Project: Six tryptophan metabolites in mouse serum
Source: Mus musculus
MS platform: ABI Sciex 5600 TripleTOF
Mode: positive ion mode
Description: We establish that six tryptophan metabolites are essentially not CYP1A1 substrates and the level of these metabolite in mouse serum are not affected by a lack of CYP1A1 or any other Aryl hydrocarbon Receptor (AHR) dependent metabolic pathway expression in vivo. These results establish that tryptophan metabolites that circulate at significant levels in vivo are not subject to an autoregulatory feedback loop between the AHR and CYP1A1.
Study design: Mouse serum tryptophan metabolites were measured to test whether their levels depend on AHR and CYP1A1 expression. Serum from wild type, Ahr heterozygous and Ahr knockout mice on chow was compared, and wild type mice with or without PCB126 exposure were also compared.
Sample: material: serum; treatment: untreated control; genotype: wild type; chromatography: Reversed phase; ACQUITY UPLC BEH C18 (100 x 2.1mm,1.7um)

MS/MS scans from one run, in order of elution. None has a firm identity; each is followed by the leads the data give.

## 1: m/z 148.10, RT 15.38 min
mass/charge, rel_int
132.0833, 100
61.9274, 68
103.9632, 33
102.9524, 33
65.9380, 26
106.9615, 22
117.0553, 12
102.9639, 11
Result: Likely inorganic or metal-containing ion. This scan alone may not settle the call.

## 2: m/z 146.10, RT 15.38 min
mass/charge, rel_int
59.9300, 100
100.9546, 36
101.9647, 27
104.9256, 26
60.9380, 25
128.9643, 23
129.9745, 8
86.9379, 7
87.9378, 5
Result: Likely inorganic or metal-containing ion.

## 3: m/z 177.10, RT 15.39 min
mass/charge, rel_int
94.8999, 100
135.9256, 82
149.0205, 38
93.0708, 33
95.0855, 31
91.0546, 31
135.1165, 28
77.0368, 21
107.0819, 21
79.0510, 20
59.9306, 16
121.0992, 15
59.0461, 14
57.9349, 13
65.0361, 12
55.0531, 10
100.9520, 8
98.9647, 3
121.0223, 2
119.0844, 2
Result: No annotation.

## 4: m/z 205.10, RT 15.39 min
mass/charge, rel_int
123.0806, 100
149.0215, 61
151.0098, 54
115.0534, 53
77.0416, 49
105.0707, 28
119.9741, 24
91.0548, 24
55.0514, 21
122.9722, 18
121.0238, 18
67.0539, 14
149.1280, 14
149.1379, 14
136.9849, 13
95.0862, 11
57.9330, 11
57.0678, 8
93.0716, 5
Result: No annotation.

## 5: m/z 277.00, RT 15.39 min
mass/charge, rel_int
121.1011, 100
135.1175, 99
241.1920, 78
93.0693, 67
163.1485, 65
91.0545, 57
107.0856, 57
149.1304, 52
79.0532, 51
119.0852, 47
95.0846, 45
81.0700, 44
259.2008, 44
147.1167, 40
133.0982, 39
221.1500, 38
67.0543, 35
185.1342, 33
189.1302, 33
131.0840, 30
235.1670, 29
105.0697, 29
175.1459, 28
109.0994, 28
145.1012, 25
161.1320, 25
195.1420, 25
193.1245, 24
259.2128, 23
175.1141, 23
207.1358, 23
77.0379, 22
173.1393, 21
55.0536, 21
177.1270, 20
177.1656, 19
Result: Not annotated.

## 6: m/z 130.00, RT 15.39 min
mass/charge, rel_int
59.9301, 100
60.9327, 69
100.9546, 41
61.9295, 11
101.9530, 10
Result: Likely inorganic or metal-containing ion. This scan alone may not settle the call.

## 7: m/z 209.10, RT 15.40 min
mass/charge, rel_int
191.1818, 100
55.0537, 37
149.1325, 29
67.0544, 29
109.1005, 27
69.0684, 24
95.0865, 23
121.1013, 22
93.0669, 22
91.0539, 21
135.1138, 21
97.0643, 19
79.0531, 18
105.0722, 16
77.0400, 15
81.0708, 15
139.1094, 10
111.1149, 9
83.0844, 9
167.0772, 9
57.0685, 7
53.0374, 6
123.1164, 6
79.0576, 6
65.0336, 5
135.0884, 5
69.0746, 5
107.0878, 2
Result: Likely inorganic or metal-containing ion. This scan alone may not settle the call.

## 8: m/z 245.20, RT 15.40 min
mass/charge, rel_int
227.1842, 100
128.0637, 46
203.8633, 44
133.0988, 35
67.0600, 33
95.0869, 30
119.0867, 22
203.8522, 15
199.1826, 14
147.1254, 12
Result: Likely inorganic or metal-containing ion. This scan alone may not settle the call.

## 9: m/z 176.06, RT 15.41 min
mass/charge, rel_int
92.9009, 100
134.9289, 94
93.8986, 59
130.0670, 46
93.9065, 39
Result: Likely inorganic or metal-containing ion. This scan alone may not settle the call.

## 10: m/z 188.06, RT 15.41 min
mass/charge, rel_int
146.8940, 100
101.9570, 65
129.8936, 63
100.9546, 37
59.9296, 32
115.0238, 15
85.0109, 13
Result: Likely inorganic or metal-containing ion.

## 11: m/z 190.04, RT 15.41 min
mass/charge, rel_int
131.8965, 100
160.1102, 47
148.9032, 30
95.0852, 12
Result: Likely inorganic or metal-containing ion. This scan alone may not settle the call.

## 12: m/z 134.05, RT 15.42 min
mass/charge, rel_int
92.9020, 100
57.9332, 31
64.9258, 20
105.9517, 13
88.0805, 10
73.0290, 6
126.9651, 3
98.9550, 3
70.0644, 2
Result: Likely inorganic or metal-containing ion.

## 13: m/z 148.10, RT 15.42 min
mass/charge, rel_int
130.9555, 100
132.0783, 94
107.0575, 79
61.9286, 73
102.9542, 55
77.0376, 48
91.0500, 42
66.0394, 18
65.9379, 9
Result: Likely inorganic or metal-containing ion. This scan alone may not settle the call.

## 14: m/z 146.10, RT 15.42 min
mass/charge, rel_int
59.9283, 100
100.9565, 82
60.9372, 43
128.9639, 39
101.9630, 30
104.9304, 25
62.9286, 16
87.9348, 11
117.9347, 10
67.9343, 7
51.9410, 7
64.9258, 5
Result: Likely inorganic or metal-containing ion.

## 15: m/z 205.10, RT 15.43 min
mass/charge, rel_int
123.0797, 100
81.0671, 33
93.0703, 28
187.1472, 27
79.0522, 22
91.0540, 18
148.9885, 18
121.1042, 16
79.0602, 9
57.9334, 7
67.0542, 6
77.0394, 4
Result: No annotation.

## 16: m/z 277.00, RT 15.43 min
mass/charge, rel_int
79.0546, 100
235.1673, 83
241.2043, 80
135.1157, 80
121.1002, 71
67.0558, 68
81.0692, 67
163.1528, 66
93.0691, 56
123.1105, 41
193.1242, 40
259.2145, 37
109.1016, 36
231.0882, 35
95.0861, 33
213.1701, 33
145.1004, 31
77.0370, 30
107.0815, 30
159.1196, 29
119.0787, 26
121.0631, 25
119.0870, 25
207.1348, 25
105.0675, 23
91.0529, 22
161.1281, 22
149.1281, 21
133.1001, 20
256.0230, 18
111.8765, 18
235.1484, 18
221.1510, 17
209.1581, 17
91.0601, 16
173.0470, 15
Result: No confident match or formula.
